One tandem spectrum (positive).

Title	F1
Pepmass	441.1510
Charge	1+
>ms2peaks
51.9364;17
79.0544;18 C6H7+
93.0698;29 C7H9+
119.0490;100 C8H7O+
169.0469;36 C6H10NaO4+
222.7788;21
227.0884;25 C9H16NaO5+
348.2923;22
Result: Tentative composition C22H26NaO8+. tR 4.4 min.

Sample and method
Organism: Mus musculus
Acquired on: Q Exactive
Preparation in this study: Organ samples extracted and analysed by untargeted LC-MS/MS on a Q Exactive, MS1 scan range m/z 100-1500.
This injection: sex: female; material: heart
Study: ABX 3D Mouse Plates 22-28
